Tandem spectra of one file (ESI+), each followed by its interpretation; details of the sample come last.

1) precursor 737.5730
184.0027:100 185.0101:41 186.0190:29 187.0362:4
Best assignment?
Candidate ion formulas, none certain: C39H82N2O8P+, score 0.11. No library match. Retention 55.0 min.

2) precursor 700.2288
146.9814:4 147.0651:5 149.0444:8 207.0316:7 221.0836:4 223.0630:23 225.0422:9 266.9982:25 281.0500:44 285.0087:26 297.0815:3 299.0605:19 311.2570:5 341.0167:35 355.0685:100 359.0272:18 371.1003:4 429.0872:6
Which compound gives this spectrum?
No confident formula. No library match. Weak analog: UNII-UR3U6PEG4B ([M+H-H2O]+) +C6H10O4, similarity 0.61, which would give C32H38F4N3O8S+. Retention 55.0 min.

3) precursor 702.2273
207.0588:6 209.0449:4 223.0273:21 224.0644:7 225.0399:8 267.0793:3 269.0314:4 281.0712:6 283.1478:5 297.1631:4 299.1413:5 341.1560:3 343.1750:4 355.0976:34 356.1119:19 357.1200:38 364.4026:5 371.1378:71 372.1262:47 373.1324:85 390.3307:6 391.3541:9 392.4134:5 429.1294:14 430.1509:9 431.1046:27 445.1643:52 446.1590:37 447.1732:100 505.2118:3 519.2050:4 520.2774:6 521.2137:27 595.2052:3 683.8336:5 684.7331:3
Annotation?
Reads as siloxane background ion. A better scan would help confirm this. Confidence 0.93. Retention 55.1 min.

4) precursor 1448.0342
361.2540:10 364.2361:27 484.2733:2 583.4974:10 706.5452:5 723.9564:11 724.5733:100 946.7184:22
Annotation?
Best ion formula, uncertain: C82H149N2O14P2+. This ion alone may not settle the call. Much of the strong signal is not assigned to this ion. Retention 55.4 min.

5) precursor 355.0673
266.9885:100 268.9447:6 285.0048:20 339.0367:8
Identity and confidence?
Reads as siloxane background ion. A better scan would help confirm this. Confidence 0.93. Retention 56.8 min.

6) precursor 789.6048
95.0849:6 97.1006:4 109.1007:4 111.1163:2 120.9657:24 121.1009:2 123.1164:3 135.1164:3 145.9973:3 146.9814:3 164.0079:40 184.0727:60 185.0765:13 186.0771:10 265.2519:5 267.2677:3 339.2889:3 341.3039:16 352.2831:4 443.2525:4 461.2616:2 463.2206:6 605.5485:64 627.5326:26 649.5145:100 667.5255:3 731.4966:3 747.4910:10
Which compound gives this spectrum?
Best ion formula, uncertain: C43H86N2O8P+. This ion alone may not settle the call. Confidence 0.56. Retention 57.1 min.
Peaks: 95.0849 C7H11+ | 109.1007 C8H13+ | 184.0727 C5H15NO4P+ | 265.2519 C18H33O+ | 341.3039 C21H41O3+ | 352.2831 C21H38NO3+ | 605.5485 C39H73O4+ | 627.5326 C41H71O4+ | 649.5145 C36H74O7P+

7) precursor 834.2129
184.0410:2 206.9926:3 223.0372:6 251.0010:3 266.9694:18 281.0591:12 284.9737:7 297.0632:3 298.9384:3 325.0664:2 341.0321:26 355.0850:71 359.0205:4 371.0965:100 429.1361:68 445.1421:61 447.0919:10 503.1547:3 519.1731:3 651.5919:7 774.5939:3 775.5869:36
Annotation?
Reads as siloxane background ion. A better scan would help confirm this. Confidence 0.93. Retention 57.7 min.

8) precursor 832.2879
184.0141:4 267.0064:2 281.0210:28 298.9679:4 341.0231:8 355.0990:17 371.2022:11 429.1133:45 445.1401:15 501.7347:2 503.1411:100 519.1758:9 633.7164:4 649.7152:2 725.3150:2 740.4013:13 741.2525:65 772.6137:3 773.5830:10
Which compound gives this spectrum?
Reads as siloxane background ion. A better scan would help confirm this. Confidence 0.93. Retention 58.0 min.

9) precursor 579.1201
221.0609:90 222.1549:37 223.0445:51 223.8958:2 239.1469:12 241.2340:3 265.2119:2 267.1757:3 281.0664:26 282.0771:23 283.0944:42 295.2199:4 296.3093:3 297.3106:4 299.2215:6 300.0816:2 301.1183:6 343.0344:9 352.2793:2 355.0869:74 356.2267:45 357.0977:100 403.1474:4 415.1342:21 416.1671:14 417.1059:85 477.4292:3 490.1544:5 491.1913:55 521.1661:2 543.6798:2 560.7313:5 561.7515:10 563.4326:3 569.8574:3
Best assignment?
Reads as siloxane background ion. A better scan would help confirm this. Confidence 0.93. Retention 58.8 min.

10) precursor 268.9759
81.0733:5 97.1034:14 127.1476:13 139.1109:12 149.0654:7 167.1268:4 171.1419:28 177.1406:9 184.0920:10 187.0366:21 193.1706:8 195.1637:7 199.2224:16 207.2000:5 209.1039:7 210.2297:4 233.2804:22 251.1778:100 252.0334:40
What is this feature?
Reads as inorganic or metal-containing ion. A better scan would help confirm this. Confidence 0.77. Retention 58.8 min.

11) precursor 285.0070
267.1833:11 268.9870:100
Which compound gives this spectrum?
Reads as siloxane background ion. A better scan would help confirm this. Confidence 0.93. Retention 58.9 min.

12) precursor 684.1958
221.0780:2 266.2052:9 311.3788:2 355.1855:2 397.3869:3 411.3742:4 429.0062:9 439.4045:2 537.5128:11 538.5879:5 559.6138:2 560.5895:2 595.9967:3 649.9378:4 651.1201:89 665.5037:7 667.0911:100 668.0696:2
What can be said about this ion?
Reads as siloxane background ion. A better scan would help confirm this. Confidence 0.93. Retention 59.2 min.

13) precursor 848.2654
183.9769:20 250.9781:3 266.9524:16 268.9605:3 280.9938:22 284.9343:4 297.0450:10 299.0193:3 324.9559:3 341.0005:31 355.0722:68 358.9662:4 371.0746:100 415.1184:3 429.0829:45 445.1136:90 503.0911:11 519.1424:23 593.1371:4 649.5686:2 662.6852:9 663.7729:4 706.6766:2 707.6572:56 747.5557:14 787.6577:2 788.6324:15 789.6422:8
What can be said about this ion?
Reads as siloxane background ion. A better scan would help confirm this. Confidence 0.93. Retention 59.9 min.

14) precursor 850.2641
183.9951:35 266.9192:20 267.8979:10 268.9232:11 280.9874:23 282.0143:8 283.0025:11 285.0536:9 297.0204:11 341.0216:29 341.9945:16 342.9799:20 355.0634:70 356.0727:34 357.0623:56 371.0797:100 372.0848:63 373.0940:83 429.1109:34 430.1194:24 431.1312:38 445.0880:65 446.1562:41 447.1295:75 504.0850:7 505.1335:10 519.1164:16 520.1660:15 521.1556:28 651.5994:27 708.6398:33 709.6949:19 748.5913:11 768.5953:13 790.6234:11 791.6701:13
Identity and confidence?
Reads as siloxane background ion. A better scan would help confirm this. Confidence 0.93. Retention 59.9 min.

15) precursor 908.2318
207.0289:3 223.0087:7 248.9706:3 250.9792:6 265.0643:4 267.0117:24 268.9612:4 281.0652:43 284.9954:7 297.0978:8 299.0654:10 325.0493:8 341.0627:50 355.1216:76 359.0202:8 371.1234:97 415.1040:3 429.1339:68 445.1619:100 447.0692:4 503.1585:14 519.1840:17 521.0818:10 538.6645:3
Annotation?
Reads as siloxane background ion. A better scan would help confirm this. Confidence 0.93. Retention 59.9 min.

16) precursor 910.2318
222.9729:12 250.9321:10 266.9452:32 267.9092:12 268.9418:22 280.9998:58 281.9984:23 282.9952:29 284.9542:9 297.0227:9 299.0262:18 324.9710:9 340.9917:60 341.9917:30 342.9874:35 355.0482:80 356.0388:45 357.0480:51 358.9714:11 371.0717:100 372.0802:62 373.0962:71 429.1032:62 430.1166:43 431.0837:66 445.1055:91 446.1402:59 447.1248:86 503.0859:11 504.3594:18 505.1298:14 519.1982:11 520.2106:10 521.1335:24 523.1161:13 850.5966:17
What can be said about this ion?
Reads as siloxane background ion. A better scan would help confirm this. Confidence 0.93. Retention 59.9 min.

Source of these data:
Organism or sample type: Homo sapiens
MS platform: LTQ Orbitrap Velos
Study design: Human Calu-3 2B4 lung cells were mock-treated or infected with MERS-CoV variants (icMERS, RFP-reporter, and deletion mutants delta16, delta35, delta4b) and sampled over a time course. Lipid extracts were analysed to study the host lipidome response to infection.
Material: Calu-3 2B4 cells
Time: 0 hours
Treatment: MERS-CoV expressing RFP infection
Method: lipidomics, positive mode
Data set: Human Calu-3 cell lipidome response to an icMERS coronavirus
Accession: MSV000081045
